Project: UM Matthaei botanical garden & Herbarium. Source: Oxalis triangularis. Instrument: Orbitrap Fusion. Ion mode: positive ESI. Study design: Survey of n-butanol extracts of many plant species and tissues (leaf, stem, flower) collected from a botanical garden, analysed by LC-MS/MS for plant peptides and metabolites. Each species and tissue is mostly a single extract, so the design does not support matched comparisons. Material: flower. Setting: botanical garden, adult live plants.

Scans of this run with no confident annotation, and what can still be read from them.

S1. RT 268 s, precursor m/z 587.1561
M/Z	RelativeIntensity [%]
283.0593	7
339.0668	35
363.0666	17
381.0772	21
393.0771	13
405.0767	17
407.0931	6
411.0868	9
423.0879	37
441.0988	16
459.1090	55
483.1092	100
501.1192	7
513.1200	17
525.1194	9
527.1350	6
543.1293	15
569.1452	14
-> Neutral losses: H2O to 569.1452, C6H10O4 to 441.0988. Ranked ion formulas (unconfirmed): C32H27O11+ (score 0.64, explains 100%). The first would be C32H26O11 as [M+H]+. Assuming C32H27O11+: peaks explained: 569.1452 C32H25O10+, 543.1293 C30H23O10+, 527.1350 C30H23O9+, 525.1194 C30H21O9+, 513.1200 C29H21O9+, 501.1192 C28H21O9+, 483.1092 C28H19O8+, 459.1090 C26H19O8+, 441.0988 C26H17O7+, 423.0879 C26H15O6+, 411.0868 C25H15O6+, 407.0931 C26H15O5+, 393.0771 C25H13O5+, 381.0772 C24H13O5+, 283.0593 C16H11O5+.

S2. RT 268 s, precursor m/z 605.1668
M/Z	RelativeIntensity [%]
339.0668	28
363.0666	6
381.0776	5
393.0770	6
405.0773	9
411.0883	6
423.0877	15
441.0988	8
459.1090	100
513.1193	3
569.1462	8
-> Best ion formula, uncertain: C32H29O12+. This scan alone may not settle the call.
Fragment ions: 381.0776: C24H13O5+; 393.0770: C25H13O5+; 411.0883: C25H15O6+; 423.0877: C26H15O6+; 441.0988: C26H17O7+; 459.1090: C26H19O8+; 569.1462: C32H25O10+

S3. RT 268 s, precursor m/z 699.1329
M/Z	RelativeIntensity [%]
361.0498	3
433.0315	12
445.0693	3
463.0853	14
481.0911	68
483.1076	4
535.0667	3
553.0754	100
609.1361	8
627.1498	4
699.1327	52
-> Neutral losses: C6H10O4 to 553.0754. Ranked ion formulas (unconfirmed): C30H32ClO17+ (score 0.13, explains 95%).

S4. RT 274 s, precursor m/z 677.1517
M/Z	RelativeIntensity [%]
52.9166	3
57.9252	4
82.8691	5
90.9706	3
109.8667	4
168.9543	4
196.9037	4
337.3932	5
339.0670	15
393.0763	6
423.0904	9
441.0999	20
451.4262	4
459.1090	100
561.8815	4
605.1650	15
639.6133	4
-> Ranked ion formulas (unconfirmed): C22H33N2O22+ (score 0.16, explains 56%).

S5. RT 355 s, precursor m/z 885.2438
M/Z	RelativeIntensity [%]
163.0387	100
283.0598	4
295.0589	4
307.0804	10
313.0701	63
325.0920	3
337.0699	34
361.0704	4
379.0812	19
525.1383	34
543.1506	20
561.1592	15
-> Best ion formula, uncertain: C42H45O21+.
Fragment ions: 163.0387: C9H7O3+; 295.0589: C17H11O5+; 307.0804: C15H15O7+; 313.0701: C17H13O6+; 337.0699: C19H13O6+; 379.0812: C21H15O7+; 525.1383: C27H25O11+; 543.1506: C27H27O12+; 561.1592: C27H29O13+

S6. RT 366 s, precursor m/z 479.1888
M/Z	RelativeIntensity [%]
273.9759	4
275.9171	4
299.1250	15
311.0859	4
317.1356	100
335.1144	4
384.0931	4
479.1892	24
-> Best ion formula, uncertain: C22H32NaO10+.
Fragment ions: 299.1250: C16H20NaO4+; 317.1356: C16H22NaO5+; 479.1892: C22H32NaO10+ precursor

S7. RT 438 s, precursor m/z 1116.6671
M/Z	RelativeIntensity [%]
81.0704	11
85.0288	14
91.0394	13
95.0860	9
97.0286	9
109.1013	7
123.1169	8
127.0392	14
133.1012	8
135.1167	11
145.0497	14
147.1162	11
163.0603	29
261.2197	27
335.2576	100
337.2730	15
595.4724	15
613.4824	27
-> Low-mass fragments fit 147.1162 C11H15+, 135.1167 C10H15+, 133.1012 C10H13+, 127.0392 C6H7O3+, 123.1169 C9H15+, 109.1013 C8H13+, 97.0286 C5H5O2+, 95.0860 C7H11+, 91.0394 C3H7O3+, 85.0288 C4H5O2+, 81.0704 C6H9+.

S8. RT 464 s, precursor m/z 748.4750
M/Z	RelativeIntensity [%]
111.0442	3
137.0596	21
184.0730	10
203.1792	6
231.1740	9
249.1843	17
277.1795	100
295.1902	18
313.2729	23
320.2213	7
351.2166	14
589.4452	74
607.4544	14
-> Best ion formula, uncertain: C38H71NO11P+.
Fragment ions: 137.0596: C8H9O2+; 184.0730: C5H15NO4P+; 203.1792: C15H23+; 231.1740: C16H23O+; 249.1843: C16H25O2+; 277.1795: C17H25O3+; 295.1902: C17H27O4+; 313.2729: C19H37O3+; 320.2213: C19H30NO3+; 351.2166: C20H31O5+; 589.4452: C36H61O6+; 607.4544: C36H63O7+

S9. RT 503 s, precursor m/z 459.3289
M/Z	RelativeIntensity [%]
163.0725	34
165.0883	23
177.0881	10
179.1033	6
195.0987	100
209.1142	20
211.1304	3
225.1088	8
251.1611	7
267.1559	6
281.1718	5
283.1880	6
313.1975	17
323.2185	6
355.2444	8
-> Unknown.

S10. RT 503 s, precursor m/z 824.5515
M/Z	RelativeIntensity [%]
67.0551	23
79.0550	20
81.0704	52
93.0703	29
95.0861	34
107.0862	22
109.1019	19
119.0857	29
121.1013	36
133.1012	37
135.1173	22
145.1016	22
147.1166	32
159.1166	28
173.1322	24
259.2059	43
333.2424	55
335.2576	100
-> Low-mass fragments fit 173.1322 C13H17+, 159.1166 C12H15+, 147.1166 C11H15+, 145.1016 C11H13+, 135.1173 C10H15+, 133.1012 C10H13+, 121.1013 C9H13+, 119.0857 C9H11+, 109.1019 C8H13+, 107.0862 C8H11+, 95.0861 C7H11+, 93.0703 C7H9+, 81.0704 C6H9+, 79.0550 C6H7+, 67.0551 C5H7+.
